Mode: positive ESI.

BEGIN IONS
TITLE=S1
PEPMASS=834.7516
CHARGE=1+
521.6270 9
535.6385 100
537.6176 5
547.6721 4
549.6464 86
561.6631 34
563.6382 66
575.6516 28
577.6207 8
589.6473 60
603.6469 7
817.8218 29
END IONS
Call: Ion formula probably C52H100NO6+. A better scan would help confirm this. RT = 70.1 min

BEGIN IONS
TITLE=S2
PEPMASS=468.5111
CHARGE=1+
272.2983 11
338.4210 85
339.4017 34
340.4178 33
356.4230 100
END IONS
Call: Ion formula C31H66NO+; adduct and structure open. A better scan would help confirm this. RT = 70.2 min

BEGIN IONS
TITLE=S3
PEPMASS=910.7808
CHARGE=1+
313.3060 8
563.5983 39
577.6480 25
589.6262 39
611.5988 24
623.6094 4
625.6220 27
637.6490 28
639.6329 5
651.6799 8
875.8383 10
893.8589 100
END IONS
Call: Ion formula probably C58H104NO6+. RT = 70.2 min

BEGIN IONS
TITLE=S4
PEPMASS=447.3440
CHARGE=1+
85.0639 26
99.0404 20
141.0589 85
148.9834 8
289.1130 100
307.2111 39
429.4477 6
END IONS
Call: Ion formula probably C28H47O4+. A better scan would help confirm this. Some main peaks are unassigned, so the spectrum may be mixed. RT = 70.3 min

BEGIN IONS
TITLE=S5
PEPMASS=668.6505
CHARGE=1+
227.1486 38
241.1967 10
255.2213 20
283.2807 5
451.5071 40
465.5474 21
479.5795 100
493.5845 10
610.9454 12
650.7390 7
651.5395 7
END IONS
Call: Reads as inorganic or metal-containing ion. Confidence 0.65. RT = 70.4 min

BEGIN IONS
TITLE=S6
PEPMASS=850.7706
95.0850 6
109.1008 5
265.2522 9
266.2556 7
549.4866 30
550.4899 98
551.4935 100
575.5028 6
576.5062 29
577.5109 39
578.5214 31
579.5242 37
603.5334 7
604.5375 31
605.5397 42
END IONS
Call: Ion formula probably C53H102NO6+. The selected precursor is its M+2 isotope peak. RT = 70.5 min

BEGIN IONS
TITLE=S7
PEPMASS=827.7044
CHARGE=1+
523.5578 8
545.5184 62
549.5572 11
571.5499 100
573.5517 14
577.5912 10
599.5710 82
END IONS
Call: Ion formula C51H96NaO6+; adduct and structure open. A better scan would help confirm this. RT = 70.5 min

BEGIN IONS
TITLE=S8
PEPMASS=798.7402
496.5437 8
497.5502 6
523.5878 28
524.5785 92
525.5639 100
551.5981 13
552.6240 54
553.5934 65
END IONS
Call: Ion formula probably C49H98NO6+. The selected precursor is its M+2 isotope peak. RT = 70.5 min

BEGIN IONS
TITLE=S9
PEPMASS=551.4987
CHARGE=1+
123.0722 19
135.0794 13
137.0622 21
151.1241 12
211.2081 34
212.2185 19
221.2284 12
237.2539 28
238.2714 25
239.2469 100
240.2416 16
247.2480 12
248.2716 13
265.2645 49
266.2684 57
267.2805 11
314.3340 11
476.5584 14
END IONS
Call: Ion formula probably C35H67O4+. A better scan would help confirm this. RT = 70.5 min

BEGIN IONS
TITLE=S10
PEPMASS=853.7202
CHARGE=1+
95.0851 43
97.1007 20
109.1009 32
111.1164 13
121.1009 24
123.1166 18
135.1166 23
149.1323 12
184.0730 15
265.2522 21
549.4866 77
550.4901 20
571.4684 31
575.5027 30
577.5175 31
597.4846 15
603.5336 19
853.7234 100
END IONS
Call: Ion formula probably C53H98NaO6+. RT = 70.5 min.
Peak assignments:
- 95.0851 C7H11+
- 97.1007 C7H13+
- 109.1009 C8H13+
- 111.1164 C8H15+
- 121.1009 C9H13+
- 123.1166 C9H15+
- 135.1166 C10H15+
- 149.1323 C11H17+
- 184.0730 C9H12O4+•
- 265.2522 C18H33O+
- 571.4684 C35H64NaO4+
- 597.4846 C37H66NaO4+
- 853.7234 C53H98NaO6+ precursor

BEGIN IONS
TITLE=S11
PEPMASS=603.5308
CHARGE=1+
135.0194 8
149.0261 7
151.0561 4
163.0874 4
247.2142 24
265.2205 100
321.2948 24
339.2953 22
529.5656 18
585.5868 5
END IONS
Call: Ion formula probably C39H71O4+. Some main peaks are unassigned, so the spectrum may be mixed. RT = 70.6 min

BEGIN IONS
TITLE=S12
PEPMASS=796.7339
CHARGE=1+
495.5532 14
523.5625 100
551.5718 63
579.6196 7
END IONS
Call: Ion formula probably C49H98NO6+. A better scan would help confirm this. RT = 70.7 min

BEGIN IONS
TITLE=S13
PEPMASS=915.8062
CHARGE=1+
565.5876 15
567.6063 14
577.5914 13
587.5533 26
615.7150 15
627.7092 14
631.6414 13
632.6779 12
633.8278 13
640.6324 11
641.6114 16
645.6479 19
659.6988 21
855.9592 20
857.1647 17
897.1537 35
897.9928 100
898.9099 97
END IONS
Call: Ion formula probably C57H107N2O6+. Another ion of the same compound would help confirm this. RT = 70.7 min

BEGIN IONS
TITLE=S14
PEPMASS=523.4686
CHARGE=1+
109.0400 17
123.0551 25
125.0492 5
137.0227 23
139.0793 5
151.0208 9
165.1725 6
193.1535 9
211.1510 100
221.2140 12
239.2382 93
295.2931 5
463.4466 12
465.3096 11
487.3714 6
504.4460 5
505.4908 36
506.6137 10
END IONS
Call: Ion formula C33H63O4+; adduct and structure open. A better scan would help confirm this. RT = 70.7 min

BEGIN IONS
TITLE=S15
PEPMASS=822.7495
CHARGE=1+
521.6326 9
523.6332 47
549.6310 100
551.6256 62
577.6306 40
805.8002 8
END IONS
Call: Ion formula probably C51H100NO6+. A better scan would help confirm this. RT = 70.7 min

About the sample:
Sample origin: Homo sapiens
MS platform: LTQ Orbitrap Velos
Study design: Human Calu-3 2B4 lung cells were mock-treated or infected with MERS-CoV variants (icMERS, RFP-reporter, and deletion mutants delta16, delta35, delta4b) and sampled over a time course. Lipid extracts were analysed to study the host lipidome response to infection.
This injection: time: 12 hours; material: Calu-3 2B4 cells; treatment: mock infection; method: lipidomics, positive mode
Title: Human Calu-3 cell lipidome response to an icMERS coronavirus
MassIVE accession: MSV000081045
